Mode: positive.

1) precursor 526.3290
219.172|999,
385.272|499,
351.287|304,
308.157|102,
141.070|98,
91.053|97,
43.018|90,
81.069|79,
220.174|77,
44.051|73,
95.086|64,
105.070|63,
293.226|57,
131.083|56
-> Tentative composition C28H49NO6P+. Another ion of the same compound would help confirm this.

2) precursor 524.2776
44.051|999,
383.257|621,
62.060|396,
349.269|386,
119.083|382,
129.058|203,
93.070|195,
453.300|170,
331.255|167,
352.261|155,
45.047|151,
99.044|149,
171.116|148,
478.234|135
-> Neutral losses: C2H6O to 478.234. By mass alone: 171.116 C13H15+, 99.044 C5H7O2+, 62.060 C2H8NO+. No confident formula. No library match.

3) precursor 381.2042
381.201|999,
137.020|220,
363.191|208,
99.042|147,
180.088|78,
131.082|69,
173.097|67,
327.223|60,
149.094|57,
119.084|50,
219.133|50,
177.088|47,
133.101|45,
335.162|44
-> Neutral losses: C2H6O to 335.162. By mass alone: 133.101 C10H13+, 131.082 C5H11N2O2+. No confident formula. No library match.

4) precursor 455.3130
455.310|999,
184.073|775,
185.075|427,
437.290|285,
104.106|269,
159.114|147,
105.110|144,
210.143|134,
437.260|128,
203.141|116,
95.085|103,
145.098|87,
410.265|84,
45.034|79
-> By mass alone: 95.085 C7H11+, 45.034 C2H5O+. No confident formula. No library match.

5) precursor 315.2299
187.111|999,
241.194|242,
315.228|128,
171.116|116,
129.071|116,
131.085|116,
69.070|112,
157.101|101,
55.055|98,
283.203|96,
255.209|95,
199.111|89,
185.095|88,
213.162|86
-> By mass alone: 171.116 C13H15+, 157.101 C12H13+, 131.085 C10H11+, 69.070 C5H9+. No confident formula. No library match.

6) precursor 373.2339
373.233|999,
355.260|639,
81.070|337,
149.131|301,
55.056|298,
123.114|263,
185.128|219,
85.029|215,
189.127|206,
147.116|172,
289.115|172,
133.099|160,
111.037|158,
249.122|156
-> Tentative composition C21H34NaO4+.

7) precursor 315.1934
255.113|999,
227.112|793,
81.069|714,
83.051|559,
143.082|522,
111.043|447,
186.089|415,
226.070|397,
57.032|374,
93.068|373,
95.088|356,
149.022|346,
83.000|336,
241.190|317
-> By mass alone: 81.069 C6H9+. No confident formula. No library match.

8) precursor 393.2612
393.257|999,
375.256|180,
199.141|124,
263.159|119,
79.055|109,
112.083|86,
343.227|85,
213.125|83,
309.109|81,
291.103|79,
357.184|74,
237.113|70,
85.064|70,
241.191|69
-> By mass alone: 85.064 C5H9O+. No confident formula. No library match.

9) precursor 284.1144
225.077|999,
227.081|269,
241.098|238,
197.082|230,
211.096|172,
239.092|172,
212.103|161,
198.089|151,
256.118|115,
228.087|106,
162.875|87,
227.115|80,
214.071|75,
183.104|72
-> Neutral losses: CO to 256.118, CH3NO to 239.092. No confident formula. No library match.

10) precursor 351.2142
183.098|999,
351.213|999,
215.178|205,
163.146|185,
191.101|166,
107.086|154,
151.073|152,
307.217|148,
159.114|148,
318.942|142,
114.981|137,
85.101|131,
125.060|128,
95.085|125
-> By mass alone: 95.085 C7H11+, 85.101 C6H13+. No confident formula. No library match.

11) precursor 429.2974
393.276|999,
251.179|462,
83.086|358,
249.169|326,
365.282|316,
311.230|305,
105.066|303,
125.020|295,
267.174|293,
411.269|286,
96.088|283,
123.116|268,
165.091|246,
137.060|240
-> Neutral losses: 2 H2O to 393.276, CH2O2 + H2O to 365.282. By mass alone: 165.091 C10H13O2+, 123.116 C9H15+, 105.066 C3H9N2O2+, 83.086 C6H11+. No confident formula. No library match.

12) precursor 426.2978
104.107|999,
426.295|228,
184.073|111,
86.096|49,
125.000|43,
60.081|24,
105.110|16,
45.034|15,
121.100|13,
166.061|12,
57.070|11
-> A weak lead: LPC O-12:0, C20H44NO6P, [M+H]+.
Peaks:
86.096 C5H12N+
104.107 C5H14NO+
125.000 C2H6O4P+
184.073 C5H15NO4P+
426.295 precursor

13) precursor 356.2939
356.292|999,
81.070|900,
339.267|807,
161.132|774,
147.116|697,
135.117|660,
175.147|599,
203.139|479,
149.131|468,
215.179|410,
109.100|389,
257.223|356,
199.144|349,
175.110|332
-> Ion C24H38NO+, likely [M+H-2H2O]+ of C24H41NO3; structure open.
Peaks:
81.070 C6H9+
109.100 C8H13+
135.117 C10H15+
147.116 C11H15+
149.131 C11H17+
161.132 C12H17+ loss of C12H21NO
175.147 C13H19+ loss of C11H19NO
215.179 C16H23+ loss of C8H15NO
339.267 C24H35O+ loss of NH3
356.292 precursor
Structure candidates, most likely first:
CC(CCC(N)=O)C1CCC2C3CC(O)C4CC(O)CCC4(C)C3CCC12C as [M+H-2H2O]+ (in silico), p=8%
CC(CCC(N)=O)C1CCC2C3C(O)CC4CC(O)CCC4(C)C3CCC12C as [M+H-2H2O]+, p=4%
CC(CCC(N)=O)C1CCC2C3CC=C4CC(O)CCC4(C)C3CCC12C as [M+H-H2O]+, p=3%
not listed, p=85%

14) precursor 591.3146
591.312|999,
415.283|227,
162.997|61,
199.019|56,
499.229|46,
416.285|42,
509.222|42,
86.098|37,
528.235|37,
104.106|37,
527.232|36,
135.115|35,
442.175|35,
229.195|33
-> Neutral losses: C6H8O6 to 415.283. By mass alone: 104.106 C5H14NO+. No confident formula. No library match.

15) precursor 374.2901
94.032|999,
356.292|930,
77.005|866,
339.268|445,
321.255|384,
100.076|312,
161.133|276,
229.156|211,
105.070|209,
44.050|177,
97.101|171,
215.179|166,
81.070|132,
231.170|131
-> By mass alone: 100.076 C5H10NO+, 97.101 C7H13+, 81.070 C6H9+. No confident formula. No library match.

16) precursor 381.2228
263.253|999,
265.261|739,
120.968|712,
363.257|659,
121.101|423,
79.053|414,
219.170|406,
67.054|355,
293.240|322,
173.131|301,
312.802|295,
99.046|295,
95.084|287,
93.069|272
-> Neutral losses: C6H10O5 to 219.170. By mass alone: 121.101 C9H13+, 79.053 C6H7+, 67.054 C5H7+. No confident formula. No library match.

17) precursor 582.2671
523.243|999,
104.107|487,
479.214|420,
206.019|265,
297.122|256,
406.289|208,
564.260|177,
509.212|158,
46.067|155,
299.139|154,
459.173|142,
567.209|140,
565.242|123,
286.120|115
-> Neutral losses: NH3 to 565.242. By mass alone: 104.107 C5H14NO+. No confident formula. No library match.

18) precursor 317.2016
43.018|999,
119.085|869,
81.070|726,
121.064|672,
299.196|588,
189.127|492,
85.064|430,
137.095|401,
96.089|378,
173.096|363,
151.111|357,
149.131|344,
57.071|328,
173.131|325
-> By mass alone: 119.085 C9H11+, 81.070 C6H9+, 43.018 C2H3O+. No confident formula. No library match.

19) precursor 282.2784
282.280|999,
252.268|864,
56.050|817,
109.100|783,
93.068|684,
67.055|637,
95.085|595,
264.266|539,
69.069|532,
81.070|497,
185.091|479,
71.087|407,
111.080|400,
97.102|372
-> Ion formula C18H36NO+; adduct and structure open.

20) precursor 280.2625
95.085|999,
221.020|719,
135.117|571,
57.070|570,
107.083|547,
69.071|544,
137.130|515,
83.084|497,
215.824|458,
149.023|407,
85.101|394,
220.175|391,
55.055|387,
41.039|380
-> Tentative composition C18H34NO+. Much of the strong signal is not assigned to this ion.

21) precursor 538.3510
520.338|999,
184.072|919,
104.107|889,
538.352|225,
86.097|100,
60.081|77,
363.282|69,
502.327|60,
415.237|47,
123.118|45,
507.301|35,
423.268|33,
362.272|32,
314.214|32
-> Probably LPC 18:1;O, C26H52NO8P, as [M+H]+.
Peaks:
60.081 C3H10N+
86.097 C5H12N+
104.107 C5H14NO+
184.072 C5H15NO4P+
502.327 C26H49NO6P+ loss of 2 H2O
520.338 C26H51NO7P+ loss of H2O
538.352 precursor

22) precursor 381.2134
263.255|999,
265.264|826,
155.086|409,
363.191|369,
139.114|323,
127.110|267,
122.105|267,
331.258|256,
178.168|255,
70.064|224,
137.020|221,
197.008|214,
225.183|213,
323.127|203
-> By mass alone: 70.064 C4H8N+. No confident formula. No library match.

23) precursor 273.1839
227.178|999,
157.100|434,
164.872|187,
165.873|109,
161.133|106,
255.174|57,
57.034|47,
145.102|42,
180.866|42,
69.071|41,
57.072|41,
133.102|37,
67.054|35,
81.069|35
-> Tentative composition C18H25O2+.
Peaks:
57.034 C3H5O+
157.100 C12H13+ loss of C6H12O2
227.178 C17H23+ loss of CH2O2
255.174 C18H23O+ loss of H2O

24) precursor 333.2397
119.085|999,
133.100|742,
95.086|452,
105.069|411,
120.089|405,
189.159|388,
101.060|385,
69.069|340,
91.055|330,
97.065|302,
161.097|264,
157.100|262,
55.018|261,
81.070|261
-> By mass alone: 119.085 C9H11+, 81.070 C6H9+, 69.069 C5H9+, 55.018 C3H3O+. No confident formula. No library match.

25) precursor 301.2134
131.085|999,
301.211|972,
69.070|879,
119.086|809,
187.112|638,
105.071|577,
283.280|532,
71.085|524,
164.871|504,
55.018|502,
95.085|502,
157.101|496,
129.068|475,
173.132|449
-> By mass alone: 95.085 C7H11+, 71.085 C5H11+, 69.070 C5H9+, 55.018 C3H3O+. No confident formula. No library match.

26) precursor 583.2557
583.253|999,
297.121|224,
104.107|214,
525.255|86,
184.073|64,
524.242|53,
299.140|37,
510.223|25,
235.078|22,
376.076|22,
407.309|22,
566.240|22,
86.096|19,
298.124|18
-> By mass alone: 104.107 C5H14NO+, 86.096 C5H12N+. No confident formula. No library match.

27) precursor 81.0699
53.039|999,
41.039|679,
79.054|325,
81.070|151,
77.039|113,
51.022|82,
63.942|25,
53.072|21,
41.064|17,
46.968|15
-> Possibly a dimer of the ion at 41.039. Neutral losses: C2H4 to 53.039. By mass alone: 79.054 C6H7+, 51.022 C4H3+. No confident formula. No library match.

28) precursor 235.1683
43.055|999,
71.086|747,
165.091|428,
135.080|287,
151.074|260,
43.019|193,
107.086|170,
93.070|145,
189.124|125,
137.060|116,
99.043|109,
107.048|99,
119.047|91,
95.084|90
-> Tentative composition C15H23O2+.
Peaks:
43.019 C2H3O+ loss of C13H20O
43.055 C3H7+ loss of C12H16O2
71.086 C5H11+ loss of C10H12O2
93.070 C7H9+ loss of C8H14O2
95.084 C7H11+ loss of C8H12O2
107.048 C7H7O+ loss of C8H16O
107.086 C8H11+ loss of C7H12O2
135.080 C9H11O+ loss of C6H12O
137.060 C8H9O2+ loss of C7H14
151.074 C9H11O2+ loss of C6H12
165.091 C10H13O2+ loss of C5H10

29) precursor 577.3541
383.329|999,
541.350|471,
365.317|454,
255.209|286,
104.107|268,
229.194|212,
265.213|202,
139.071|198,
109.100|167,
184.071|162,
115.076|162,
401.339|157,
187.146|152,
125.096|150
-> By mass alone: 125.096 C8H13O+, 115.076 C6H11O2+, 104.107 C5H14NO+. No confident formula. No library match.

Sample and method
Species: Homo sapiens
MS platform: 6545 Q-TOF LC/MS
Project: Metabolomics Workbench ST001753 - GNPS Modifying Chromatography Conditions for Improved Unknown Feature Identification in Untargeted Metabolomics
